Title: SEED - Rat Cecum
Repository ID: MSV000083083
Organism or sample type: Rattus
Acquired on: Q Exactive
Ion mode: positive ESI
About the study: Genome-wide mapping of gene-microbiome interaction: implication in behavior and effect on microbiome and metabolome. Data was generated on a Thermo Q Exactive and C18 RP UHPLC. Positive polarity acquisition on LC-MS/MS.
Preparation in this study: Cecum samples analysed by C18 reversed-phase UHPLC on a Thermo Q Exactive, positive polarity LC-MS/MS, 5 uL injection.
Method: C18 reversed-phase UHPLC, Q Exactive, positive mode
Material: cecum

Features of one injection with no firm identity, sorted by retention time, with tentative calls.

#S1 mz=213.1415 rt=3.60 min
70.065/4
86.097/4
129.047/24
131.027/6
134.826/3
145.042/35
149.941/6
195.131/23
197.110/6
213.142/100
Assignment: Reads as inorganic or metal-containing ion. This scan alone may not settle the call. Estimated probability 0.78.

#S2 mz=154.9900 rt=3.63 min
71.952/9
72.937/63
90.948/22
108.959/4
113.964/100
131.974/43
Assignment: Reads as inorganic or metal-containing ion. Estimated probability 0.80.

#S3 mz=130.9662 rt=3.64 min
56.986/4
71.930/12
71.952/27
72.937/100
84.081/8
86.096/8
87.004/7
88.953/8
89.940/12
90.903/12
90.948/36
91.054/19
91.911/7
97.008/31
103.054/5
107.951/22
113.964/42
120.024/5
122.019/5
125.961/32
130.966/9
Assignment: Reads as inorganic or metal-containing ion. Estimated probability 0.80.

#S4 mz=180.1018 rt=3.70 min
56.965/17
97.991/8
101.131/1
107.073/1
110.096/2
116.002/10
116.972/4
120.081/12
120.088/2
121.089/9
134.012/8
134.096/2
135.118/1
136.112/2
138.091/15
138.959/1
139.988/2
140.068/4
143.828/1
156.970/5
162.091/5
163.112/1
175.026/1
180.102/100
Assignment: Composition C10H14NO2+; not identified further.

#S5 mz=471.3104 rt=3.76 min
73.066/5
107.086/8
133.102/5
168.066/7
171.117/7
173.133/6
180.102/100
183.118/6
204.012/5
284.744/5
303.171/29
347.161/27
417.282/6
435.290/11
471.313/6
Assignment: Tentative composition C29H43O5+. This ion alone may not settle the call. Some main peaks are unassigned, so the spectrum may be mixed.

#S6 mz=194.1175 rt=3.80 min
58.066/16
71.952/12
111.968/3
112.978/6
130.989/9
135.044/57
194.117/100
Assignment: Ion C11H16NO2+, likely [M]+ of C11H16NO2; structure open. Estimated probability 0.81.
Ranked candidates for C11H16NO2 [M]+: (4-carboxyphenyl)methyl-trimethylazanium, C[N+](C)(C)Cc1ccc(C(=O)O)cc1, p=0.48; (3-carboxyphenyl)methyl-trimethylazanium, C[N+](C)(C)Cc1cccc(C(=O)O)c1, p=0.03; something else, p=0.49
Annotated peaks: 58.066 C3H8N+; 135.044 C8H7O2+ loss of C3H9N; 194.117 C11H16NO2+ (precursor)

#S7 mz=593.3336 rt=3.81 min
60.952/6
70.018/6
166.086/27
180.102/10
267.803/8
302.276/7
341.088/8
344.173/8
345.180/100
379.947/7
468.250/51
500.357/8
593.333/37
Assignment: [M+H]+ of C33H44N4O6; best candidate, uncertain: Urobilinogen, CCC1=C(C)C(Cc2[nH]c(Cc3[nH]c(CC4NC(=O)C(C)=C4CC)c(C)c3CCC(=O)O)c(CCC(=O)O)c2C)NC1=O. Likely class: Tetrapyrroles and derivatives. Estimated probability 0.57.
Ranked candidates for C33H44N4O6 [M+H]+: Urobilinogen, CCC1=C(C)C(Cc2[nH]c(Cc3[nH]c(CC4NC(=O)C(C)=C4CC)c(C)c3CCC(=O)O)c(CCC(=O)O)c2C)NC1=O, p=0.57; something else, p=0.43
Annotated peaks: 166.086 C9H12NO2+; 180.102 C10H14NO2+; 341.088 C16H13N4O5+; 345.180 C19H25N2O4+; 468.250 C26H34N3O5+; 593.333 C33H45N4O6+ (precursor)

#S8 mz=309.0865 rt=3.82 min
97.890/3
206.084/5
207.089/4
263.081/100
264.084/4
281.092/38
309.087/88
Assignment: Likely Flazin, O=C(O)c1cc2c([nH]c3ccccc32)c(-c2ccc(CO)o2)n1 (C17H12N2O4, [M+H]+). Estimated probability 0.76.
Ranked candidates for C17H12N2O4 [M+H]+: Flazin, O=C(O)c1cc2c([nH]c3ccccc32)c(-c2ccc(CO)o2)n1, p=0.76; something else, p=0.24
Annotated peaks: 263.081 C16H11N2O2+ loss of CH2O2; 281.092 C16H13N2O3+ loss of CO; 309.087 C17H13N2O4+ (precursor)

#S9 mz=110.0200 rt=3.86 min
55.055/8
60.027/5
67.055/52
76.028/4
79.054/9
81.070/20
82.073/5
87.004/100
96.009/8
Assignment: Probably not a sample metabolite as such: magnesium adduct ion, MgC2H4N3O+. This scan alone may not settle the call. Estimated probability 0.90.

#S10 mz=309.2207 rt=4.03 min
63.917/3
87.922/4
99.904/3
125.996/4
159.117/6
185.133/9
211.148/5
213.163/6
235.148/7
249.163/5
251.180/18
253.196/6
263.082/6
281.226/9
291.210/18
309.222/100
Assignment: Tentative composition C22H29O+. This ion alone may not settle the call. Estimated probability 0.84.
Annotated peaks: 159.117 C12H15+; 185.133 C14H17+; 211.148 C16H19+ loss of C6H10O; 235.148 C18H19+ loss of C4H10O; 249.163 C19H21+ loss of C3H8O; 251.180 C19H23+ loss of C3H6O; 281.226 C21H29+ loss of CO; 309.222 C22H29O+ (precursor)

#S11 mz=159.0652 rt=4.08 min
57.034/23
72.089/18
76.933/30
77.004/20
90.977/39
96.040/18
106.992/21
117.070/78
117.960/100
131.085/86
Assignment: Tentative composition C7H11O4+. This scan alone may not settle the call.

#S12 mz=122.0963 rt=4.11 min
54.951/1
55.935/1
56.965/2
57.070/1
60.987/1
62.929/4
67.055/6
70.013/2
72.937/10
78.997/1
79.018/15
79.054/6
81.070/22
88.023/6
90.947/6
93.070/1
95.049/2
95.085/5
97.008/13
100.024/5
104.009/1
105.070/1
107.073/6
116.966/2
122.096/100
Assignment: Composition C8H12N+; not identified further. This scan alone may not settle the call.

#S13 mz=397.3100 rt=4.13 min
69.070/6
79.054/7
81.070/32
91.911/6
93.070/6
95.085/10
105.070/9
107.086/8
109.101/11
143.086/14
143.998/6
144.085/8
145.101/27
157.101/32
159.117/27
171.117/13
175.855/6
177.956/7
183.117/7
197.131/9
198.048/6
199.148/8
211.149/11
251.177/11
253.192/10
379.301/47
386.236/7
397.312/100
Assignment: Composition C27H41O2+; not identified further. Likely class: Steroids and steroid derivatives. Estimated probability 1.00.
Annotated peaks: 69.070 C5H9+; 79.054 C6H7+; 81.070 C6H9+; 93.070 C7H9+; 95.085 C7H11+; 105.070 C8H9+; 107.086 C8H11+; 109.101 C8H13+; 143.086 C11H11+; 145.101 C11H13+; 157.101 C12H13+; 159.117 C12H15+; 171.117 C13H15+; 183.117 C14H15+; 199.148 C15H19+; 211.149 C16H19+; 397.312 C27H41O2+ (precursor)

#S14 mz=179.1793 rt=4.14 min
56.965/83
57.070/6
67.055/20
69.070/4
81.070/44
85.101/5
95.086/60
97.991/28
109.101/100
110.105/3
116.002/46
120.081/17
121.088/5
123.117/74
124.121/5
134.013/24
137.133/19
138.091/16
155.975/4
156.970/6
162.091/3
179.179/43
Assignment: Losses from the precursor: C3H6 to 137.133, C4H8 to 123.117. Small ions: 137.133 C10H17+, 123.117 C9H15+, 109.101 C8H13+, 95.086 C7H11+, 81.070 C6H9+, 67.055 C5H7+.

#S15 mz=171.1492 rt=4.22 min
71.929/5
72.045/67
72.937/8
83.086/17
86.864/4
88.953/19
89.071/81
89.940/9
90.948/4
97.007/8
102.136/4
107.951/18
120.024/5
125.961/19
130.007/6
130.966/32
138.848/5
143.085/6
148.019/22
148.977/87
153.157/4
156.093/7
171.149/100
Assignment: Tentative composition C9H19N2O+.

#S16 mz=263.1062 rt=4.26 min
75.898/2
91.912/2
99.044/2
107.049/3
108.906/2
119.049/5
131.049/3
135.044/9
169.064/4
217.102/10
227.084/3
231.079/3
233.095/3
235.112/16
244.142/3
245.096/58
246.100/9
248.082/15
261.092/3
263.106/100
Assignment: Ion C18H15O2+, likely [M+H]+ of C18H14O2; structure open. Estimated probability 0.72.
Annotated peaks: 107.049 C7H7O+; 119.049 C8H7O+; 131.049 C9H7O+; 135.044 C8H7O2+; 169.064 C12H9O+ loss of C6H6O; 217.102 C17H13+ loss of CH2O2; 227.084 C18H11+ loss of 2 H2O; 233.095 C17H13O+ loss of CH2O; 235.112 C17H15O+ loss of CO; 245.096 C18H13O+ loss of H2O; 263.106 C18H15O2+ (precursor)

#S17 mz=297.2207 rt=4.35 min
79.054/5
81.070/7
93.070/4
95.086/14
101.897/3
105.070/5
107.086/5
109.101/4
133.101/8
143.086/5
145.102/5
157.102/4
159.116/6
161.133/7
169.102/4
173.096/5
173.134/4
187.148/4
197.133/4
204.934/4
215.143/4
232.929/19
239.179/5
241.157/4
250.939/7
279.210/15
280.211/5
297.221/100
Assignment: Tentative composition C21H29O+. Estimated probability 0.80.
Ranked candidates: CC(=O)C1=CCC2C3=CC=C4CCCCC4(C)C3CCC12C as [M+H]+, p=0.05; 17alpha-hydroxypregnenolone, CC(=O)C1(O)CCC2C3CC=C4CC(O)CCC4(C)C3CCC21C as [M+H-2H2O]+, p=0.05; Alfaxalone, CC(=O)C1CCC2C3CCC4CC(O)CCC4(C)C3C(=O)CC12C as [M+H-2H2O]+, p=0.05; CC(=O)C1CCC2C3C=CC4=CC=CCC4(C)C3CCC12C as [M+H]+, p=0.05; CC(=O)C1CCC2C3=CC=C4C=CCCC4(C)C3CCC12C as [M+H]+, p=0.04; something else, p=0.76
Annotated peaks: 79.054 C6H7+; 81.070 C6H9+; 93.070 C7H9+; 95.086 C7H11+; 105.070 C8H9+; 107.086 C8H11+; 109.101 C8H13+; 133.101 C10H13+; 143.086 C11H11+; 145.102 C11H13+; 157.102 C12H13+; 159.116 C12H15+; 161.133 C12H17+; 169.102 C13H13+; 173.096 C12H13O+; 187.148 C14H19+; 197.133 C15H17+; 215.143 C15H19O+ loss of C6H10; 239.179 C18H23+ loss of C3H6O; 279.210 C21H27+ loss of H2O; 297.221 C21H29O+ (precursor)

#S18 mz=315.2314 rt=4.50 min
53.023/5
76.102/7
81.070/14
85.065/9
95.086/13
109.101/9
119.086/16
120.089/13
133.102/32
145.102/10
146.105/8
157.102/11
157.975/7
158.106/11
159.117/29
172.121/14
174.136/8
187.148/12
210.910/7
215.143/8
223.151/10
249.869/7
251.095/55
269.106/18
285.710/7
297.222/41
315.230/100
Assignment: Composition C21H31O2+; not identified further.

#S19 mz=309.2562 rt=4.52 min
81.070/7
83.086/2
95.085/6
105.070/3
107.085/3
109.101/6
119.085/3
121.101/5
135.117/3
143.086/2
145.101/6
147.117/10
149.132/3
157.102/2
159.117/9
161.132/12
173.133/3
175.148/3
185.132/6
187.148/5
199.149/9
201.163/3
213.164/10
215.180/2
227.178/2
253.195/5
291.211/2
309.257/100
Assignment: Tentative composition C23H33+. This ion alone may not settle the call. Estimated probability 0.85.
Annotated peaks: 81.070 C6H9+; 83.086 C6H11+; 95.085 C7H11+; 105.070 C8H9+; 107.085 C8H11+; 109.101 C8H13+; 119.085 C9H11+; 121.101 C9H13+; 135.117 C10H15+; 143.086 C11H11+; 145.101 C11H13+; 147.117 C11H15+; 149.132 C11H17+; 157.102 C12H13+; 159.117 C12H15+; 161.132 C12H17+; 173.133 C13H17+; 175.148 C13H19+; 185.132 C14H17+; 187.148 C14H19+; 199.149 C15H19+; 201.163 C15H21+; 213.164 C16H21+ loss of C7H12; 215.180 C16H23+ loss of C7H10; 227.178 C17H23+ loss of C6H10; 253.195 C19H25+ loss of C4H8; 309.257 C23H33+ (precursor)
